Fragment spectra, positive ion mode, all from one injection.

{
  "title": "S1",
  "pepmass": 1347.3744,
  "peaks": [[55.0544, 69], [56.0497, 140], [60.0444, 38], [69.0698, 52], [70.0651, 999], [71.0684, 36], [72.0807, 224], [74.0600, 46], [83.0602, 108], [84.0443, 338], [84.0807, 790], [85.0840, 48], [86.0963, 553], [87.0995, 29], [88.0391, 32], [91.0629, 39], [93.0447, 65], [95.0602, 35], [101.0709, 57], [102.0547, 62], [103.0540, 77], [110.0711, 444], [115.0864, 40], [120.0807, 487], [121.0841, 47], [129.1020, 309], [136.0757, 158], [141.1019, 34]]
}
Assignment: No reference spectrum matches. Formula: undetermined. Small ions: 129.1020 C6H13N2O+, 120.0807 C8H10N+, 110.0711 C5H8N3+, 86.0963 C5H12N+, 84.0807 C5H10N+, 84.0443 C4H6NO+, 72.0807 C4H10N+, 70.0651 C4H8N+. Often a marker: 120.0807 (phenylalanine immonium), 110.0711 (histidine immonium), 86.0963 (leucine or isoleucine immonium); isomers are possible. RT = 5.0 min

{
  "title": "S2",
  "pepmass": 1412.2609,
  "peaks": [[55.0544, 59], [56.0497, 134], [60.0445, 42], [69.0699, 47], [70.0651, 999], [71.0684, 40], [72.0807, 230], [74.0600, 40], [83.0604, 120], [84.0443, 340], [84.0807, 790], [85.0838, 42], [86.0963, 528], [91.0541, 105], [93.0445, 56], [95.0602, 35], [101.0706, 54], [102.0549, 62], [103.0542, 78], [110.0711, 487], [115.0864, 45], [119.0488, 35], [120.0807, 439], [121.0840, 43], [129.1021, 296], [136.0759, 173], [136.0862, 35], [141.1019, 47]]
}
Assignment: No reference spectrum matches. Formula: undetermined. Small ions: 129.1021 C6H13N2O+, 120.0807 C8H10N+, 110.0711 C5H8N3+, 86.0963 C5H12N+, 84.0807 C5H10N+, 84.0443 C4H6NO+, 72.0807 C4H10N+, 70.0651 C4H8N+. Often a marker: 120.0807 (phenylalanine immonium), 110.0711 (histidine immonium), 86.0963 (leucine or isoleucine immonium); isomers are possible. RT = 5.0 min

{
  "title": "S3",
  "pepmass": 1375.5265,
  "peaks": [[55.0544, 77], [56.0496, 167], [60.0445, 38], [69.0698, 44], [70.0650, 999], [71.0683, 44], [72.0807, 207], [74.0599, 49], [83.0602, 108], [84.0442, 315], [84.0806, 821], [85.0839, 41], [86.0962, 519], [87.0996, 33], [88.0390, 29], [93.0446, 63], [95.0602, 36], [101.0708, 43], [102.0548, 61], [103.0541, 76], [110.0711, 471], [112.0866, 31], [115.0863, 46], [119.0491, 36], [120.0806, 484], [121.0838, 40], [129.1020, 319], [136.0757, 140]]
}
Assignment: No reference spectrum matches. Formula: undetermined. Small ions: 129.1020 C6H13N2O+, 120.0806 C8H10N+, 110.0711 C5H8N3+, 86.0962 C5H12N+, 84.0806 C5H10N+, 84.0442 C4H6NO+, 72.0807 C4H10N+, 70.0650 C4H8N+. Often a marker: 120.0806 (phenylalanine immonium), 110.0711 (histidine immonium), 86.0962 (leucine or isoleucine immonium); isomers are possible. RT = 5.0 min

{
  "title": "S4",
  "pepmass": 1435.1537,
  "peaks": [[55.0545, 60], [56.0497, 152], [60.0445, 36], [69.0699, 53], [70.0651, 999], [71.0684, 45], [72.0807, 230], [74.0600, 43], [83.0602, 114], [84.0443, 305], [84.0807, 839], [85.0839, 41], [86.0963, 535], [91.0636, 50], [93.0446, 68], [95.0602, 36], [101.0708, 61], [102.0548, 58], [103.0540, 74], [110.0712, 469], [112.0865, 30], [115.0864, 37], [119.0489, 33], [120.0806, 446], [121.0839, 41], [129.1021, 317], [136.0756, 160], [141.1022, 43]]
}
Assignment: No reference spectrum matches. Formula: undetermined. Small ions: 129.1021 C6H13N2O+, 120.0806 C8H10N+, 110.0712 C5H8N3+, 86.0963 C5H12N+, 84.0807 C5H10N+, 84.0443 C4H6NO+, 72.0807 C4H10N+, 70.0651 C4H8N+. Often a marker: 120.0806 (phenylalanine immonium), 110.0712 (histidine immonium), 86.0963 (leucine or isoleucine immonium); isomers are possible. RT = 5.0 min

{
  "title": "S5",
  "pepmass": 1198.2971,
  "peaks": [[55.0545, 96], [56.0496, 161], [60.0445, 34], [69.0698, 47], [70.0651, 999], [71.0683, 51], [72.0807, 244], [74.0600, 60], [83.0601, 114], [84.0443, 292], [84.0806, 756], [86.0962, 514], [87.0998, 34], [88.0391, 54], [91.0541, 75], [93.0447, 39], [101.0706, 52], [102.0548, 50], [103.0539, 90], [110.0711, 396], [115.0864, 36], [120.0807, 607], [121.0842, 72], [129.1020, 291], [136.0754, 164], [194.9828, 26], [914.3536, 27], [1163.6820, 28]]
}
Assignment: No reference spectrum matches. Formula: undetermined. Small ions: 129.1020 C6H13N2O+, 120.0807 C8H10N+, 110.0711 C5H8N3+, 86.0962 C5H12N+, 84.0806 C5H10N+, 84.0443 C4H6NO+, 72.0807 C4H10N+, 70.0651 C4H8N+. Often a marker: 120.0807 (phenylalanine immonium), 110.0711 (histidine immonium), 86.0962 (leucine or isoleucine immonium); isomers are possible. RT = 5.1 min

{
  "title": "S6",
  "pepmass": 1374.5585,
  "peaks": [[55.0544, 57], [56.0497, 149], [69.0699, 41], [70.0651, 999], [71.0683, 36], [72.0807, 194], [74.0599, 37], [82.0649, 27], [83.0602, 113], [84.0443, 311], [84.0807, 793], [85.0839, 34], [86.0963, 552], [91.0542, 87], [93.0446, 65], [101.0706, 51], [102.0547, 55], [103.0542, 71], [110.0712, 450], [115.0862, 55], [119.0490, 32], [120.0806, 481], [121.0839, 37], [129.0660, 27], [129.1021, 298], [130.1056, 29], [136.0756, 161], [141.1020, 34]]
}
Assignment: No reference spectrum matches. Formula: undetermined. Small ions: 129.1021 C6H13N2O+, 120.0806 C8H10N+, 110.0712 C5H8N3+, 86.0963 C5H12N+, 84.0807 C5H10N+, 84.0443 C4H6NO+, 72.0807 C4H10N+, 70.0651 C4H8N+. Often a marker: 120.0806 (phenylalanine immonium), 110.0712 (histidine immonium), 86.0963 (leucine or isoleucine immonium); isomers are possible. RT = 5.0 min

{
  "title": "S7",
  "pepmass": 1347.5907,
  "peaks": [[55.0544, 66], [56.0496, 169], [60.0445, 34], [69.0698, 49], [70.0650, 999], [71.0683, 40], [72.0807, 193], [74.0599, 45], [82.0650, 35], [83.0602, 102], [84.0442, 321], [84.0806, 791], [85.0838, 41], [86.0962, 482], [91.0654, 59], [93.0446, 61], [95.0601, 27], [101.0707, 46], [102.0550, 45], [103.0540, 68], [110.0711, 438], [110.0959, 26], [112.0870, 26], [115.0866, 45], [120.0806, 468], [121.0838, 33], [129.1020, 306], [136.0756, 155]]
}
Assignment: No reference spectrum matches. Formula: undetermined. Small ions: 129.1020 C6H13N2O+, 120.0806 C8H10N+, 110.0711 C5H8N3+, 86.0962 C5H12N+, 84.0806 C5H10N+, 84.0442 C4H6NO+, 72.0807 C4H10N+, 70.0650 C4H8N+. Often a marker: 120.0806 (phenylalanine immonium), 110.0711 (histidine immonium), 86.0962 (leucine or isoleucine immonium); isomers are possible. RT = 5.0 min

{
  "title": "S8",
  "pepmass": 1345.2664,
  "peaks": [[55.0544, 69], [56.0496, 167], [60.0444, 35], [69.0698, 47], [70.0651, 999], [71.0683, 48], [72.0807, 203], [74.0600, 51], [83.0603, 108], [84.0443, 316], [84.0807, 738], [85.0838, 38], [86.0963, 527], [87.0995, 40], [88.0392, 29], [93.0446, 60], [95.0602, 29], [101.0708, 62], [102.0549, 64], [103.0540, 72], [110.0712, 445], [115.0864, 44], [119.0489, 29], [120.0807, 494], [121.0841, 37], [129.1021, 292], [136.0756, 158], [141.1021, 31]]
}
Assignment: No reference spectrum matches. Formula: undetermined. Small ions: 129.1021 C6H13N2O+, 120.0807 C8H10N+, 110.0712 C5H8N3+, 86.0963 C5H12N+, 84.0807 C5H10N+, 84.0443 C4H6NO+, 72.0807 C4H10N+, 70.0651 C4H8N+. Often a marker: 120.0807 (phenylalanine immonium), 110.0712 (histidine immonium), 86.0963 (leucine or isoleucine immonium); isomers are possible. RT = 5.1 min

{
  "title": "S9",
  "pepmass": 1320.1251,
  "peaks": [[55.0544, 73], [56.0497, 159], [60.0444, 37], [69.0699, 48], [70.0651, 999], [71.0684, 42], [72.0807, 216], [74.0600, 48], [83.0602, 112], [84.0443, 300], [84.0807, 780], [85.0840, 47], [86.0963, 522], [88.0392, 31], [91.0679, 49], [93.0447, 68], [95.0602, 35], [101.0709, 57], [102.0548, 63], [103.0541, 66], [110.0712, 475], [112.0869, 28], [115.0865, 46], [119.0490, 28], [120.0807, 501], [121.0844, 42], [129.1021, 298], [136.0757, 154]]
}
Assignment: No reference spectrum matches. Formula: undetermined. Small ions: 129.1021 C6H13N2O+, 120.0807 C8H10N+, 110.0712 C5H8N3+, 86.0963 C5H12N+, 84.0807 C5H10N+, 84.0443 C4H6NO+, 72.0807 C4H10N+, 70.0651 C4H8N+. Often a marker: 120.0807 (phenylalanine immonium), 110.0712 (histidine immonium), 86.0963 (leucine or isoleucine immonium); isomers are possible. RT = 5.0 min

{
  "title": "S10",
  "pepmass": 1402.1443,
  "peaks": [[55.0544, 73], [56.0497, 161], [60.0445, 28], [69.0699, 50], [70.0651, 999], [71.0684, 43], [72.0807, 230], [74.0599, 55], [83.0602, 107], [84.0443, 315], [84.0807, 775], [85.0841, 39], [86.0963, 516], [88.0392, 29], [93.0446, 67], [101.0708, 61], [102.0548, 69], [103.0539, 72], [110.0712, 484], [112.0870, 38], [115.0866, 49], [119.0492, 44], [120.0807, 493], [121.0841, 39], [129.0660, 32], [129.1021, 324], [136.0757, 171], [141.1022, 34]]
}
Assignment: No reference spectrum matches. Formula: undetermined. Small ions: 129.1021 C6H13N2O+, 120.0807 C8H10N+, 110.0712 C5H8N3+, 86.0963 C5H12N+, 84.0807 C5H10N+, 84.0443 C4H6NO+, 72.0807 C4H10N+, 70.0651 C4H8N+. Often a marker: 120.0807 (phenylalanine immonium), 110.0712 (histidine immonium), 86.0963 (leucine or isoleucine immonium); isomers are possible. RT = 5.0 min

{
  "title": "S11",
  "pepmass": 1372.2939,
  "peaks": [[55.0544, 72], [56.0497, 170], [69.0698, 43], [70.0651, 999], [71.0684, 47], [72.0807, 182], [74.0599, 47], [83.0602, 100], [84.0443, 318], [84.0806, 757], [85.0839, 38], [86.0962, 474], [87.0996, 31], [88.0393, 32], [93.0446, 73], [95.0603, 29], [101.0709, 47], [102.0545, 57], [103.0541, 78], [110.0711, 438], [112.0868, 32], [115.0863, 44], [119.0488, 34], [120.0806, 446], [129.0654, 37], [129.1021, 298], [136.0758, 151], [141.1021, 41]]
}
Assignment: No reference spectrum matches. Formula: undetermined. Small ions: 129.1021 C6H13N2O+, 120.0806 C8H10N+, 110.0711 C5H8N3+, 86.0962 C5H12N+, 84.0806 C5H10N+, 84.0443 C4H6NO+, 72.0807 C4H10N+, 70.0651 C4H8N+. Often a marker: 120.0806 (phenylalanine immonium), 110.0711 (histidine immonium), 86.0962 (leucine or isoleucine immonium); isomers are possible. RT = 5.0 min

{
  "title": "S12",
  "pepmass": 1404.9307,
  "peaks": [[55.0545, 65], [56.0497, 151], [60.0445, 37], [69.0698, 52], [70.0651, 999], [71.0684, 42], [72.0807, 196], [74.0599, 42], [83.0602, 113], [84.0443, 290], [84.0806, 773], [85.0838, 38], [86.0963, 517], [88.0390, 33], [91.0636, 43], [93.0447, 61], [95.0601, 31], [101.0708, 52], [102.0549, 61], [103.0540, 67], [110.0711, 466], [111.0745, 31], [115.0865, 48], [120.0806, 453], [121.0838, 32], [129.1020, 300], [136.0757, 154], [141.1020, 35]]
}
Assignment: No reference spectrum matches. Formula: undetermined. Small ions: 129.1020 C6H13N2O+, 120.0806 C8H10N+, 110.0711 C5H8N3+, 86.0963 C5H12N+, 84.0806 C5H10N+, 84.0443 C4H6NO+, 72.0807 C4H10N+, 70.0651 C4H8N+. Often a marker: 120.0806 (phenylalanine immonium), 110.0711 (histidine immonium), 86.0963 (leucine or isoleucine immonium); isomers are possible. RT = 5.1 min

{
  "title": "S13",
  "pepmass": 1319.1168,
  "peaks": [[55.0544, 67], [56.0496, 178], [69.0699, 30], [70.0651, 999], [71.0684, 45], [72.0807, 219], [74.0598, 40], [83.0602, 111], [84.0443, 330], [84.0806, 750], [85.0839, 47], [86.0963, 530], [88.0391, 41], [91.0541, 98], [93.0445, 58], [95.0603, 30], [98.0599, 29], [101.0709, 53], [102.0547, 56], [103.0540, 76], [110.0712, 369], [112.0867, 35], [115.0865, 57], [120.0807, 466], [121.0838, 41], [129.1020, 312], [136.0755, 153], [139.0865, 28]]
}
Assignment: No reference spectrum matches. Formula: undetermined. Small ions: 129.1020 C6H13N2O+, 120.0807 C8H10N+, 110.0712 C5H8N3+, 86.0963 C5H12N+, 84.0806 C5H10N+, 84.0443 C4H6NO+, 72.0807 C4H10N+, 70.0651 C4H8N+. Often a marker: 120.0807 (phenylalanine immonium), 110.0712 (histidine immonium), 86.0963 (leucine or isoleucine immonium); isomers are possible. RT = 5.0 min

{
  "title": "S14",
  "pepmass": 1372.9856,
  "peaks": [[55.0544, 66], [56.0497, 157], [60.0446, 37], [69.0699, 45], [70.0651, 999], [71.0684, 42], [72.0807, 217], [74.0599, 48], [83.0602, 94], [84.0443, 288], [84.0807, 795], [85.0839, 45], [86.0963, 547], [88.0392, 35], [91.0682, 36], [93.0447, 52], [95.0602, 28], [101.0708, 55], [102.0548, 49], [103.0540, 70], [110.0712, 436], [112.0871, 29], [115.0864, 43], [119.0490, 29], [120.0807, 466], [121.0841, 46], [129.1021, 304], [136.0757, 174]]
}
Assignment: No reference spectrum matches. Formula: undetermined. Small ions: 129.1021 C6H13N2O+, 120.0807 C8H10N+, 110.0712 C5H8N3+, 86.0963 C5H12N+, 84.0807 C5H10N+, 84.0443 C4H6NO+, 72.0807 C4H10N+, 70.0651 C4H8N+. Often a marker: 120.0807 (phenylalanine immonium), 110.0712 (histidine immonium), 86.0963 (leucine or isoleucine immonium); isomers are possible. RT = 5.0 min

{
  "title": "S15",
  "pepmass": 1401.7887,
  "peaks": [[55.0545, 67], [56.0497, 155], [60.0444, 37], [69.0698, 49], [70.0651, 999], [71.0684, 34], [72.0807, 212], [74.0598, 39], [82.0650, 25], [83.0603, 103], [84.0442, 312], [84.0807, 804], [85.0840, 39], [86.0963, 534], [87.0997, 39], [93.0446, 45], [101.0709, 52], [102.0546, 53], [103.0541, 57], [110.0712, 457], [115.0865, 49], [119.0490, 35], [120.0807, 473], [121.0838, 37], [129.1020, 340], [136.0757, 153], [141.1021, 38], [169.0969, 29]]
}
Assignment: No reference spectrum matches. Formula: undetermined. Small ions: 129.1020 C6H13N2O+, 120.0807 C8H10N+, 110.0712 C5H8N3+, 86.0963 C5H12N+, 84.0807 C5H10N+, 84.0442 C4H6NO+, 72.0807 C4H10N+, 70.0651 C4H8N+. Often a marker: 120.0807 (phenylalanine immonium), 110.0712 (histidine immonium), 86.0963 (leucine or isoleucine immonium); isomers are possible. RT = 5.0 min

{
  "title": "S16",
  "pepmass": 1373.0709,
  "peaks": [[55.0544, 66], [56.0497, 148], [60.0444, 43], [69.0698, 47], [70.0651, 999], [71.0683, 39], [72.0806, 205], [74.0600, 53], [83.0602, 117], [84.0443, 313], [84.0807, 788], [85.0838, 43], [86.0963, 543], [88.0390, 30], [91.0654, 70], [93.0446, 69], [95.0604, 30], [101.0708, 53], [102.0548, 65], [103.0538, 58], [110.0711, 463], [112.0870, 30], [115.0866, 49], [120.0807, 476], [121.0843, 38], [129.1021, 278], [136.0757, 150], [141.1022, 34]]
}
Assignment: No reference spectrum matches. Formula: undetermined. Small ions: 129.1021 C6H13N2O+, 120.0807 C8H10N+, 110.0711 C5H8N3+, 86.0963 C5H12N+, 84.0807 C5H10N+, 84.0443 C4H6NO+, 72.0806 C4H10N+, 70.0651 C4H8N+. Often a marker: 120.0807 (phenylalanine immonium), 110.0711 (histidine immonium), 86.0963 (leucine or isoleucine immonium); isomers are possible. RT = 5.0 min

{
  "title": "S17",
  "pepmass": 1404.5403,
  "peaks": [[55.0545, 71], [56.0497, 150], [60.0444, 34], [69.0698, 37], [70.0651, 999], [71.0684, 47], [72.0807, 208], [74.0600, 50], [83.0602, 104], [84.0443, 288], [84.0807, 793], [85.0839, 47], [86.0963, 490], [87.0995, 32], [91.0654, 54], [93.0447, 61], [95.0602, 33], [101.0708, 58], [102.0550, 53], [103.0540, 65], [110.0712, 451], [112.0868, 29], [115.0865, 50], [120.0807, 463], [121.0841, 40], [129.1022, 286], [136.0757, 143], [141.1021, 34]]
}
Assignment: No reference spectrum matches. Formula: undetermined. Small ions: 129.1022 C6H13N2O+, 120.0807 C8H10N+, 110.0712 C5H8N3+, 86.0963 C5H12N+, 84.0807 C5H10N+, 84.0443 C4H6NO+, 72.0807 C4H10N+, 70.0651 C4H8N+. Often a marker: 120.0807 (phenylalanine immonium), 110.0712 (histidine immonium), 86.0963 (leucine or isoleucine immonium); isomers are possible. RT = 5.0 min

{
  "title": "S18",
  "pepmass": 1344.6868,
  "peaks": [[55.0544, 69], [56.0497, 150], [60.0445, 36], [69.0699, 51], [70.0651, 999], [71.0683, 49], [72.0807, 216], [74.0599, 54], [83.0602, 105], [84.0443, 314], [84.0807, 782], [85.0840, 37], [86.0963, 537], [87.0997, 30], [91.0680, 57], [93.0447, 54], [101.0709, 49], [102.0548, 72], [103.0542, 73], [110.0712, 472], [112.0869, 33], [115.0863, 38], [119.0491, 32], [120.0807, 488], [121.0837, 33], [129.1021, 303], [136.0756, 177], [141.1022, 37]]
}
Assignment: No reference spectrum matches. Formula: undetermined. Small ions: 129.1021 C6H13N2O+, 120.0807 C8H10N+, 110.0712 C5H8N3+, 86.0963 C5H12N+, 84.0807 C5H10N+, 84.0443 C4H6NO+, 72.0807 C4H10N+, 70.0651 C4H8N+. Often a marker: 120.0807 (phenylalanine immonium), 110.0712 (histidine immonium), 86.0963 (leucine or isoleucine immonium); isomers are possible. RT = 5.0 min

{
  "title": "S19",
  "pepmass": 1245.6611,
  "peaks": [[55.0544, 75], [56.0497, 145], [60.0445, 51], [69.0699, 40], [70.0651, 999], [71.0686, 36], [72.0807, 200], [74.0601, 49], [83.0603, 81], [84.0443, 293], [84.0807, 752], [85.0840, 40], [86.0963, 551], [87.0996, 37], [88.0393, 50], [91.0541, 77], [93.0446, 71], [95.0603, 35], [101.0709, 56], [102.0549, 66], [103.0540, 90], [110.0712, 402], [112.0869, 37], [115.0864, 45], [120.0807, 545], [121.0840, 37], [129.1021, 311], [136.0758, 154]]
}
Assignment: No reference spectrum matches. Formula: undetermined. Small ions: 129.1021 C6H13N2O+, 120.0807 C8H10N+, 110.0712 C5H8N3+, 86.0963 C5H12N+, 84.0807 C5H10N+, 84.0443 C4H6NO+, 72.0807 C4H10N+, 70.0651 C4H8N+. Often a marker: 120.0807 (phenylalanine immonium), 110.0712 (histidine immonium), 86.0963 (leucine or isoleucine immonium); isomers are possible. RT = 5.0 min

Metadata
Species: Mus musculus
Instrument: Q Exactive
Preparation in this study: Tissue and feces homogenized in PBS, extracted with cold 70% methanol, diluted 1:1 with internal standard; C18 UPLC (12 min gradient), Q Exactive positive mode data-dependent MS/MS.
Sample metadata: material: blood serum; genotype: wild type; extract: 70% methanol
Project: BAAT knockout mouse metabolome
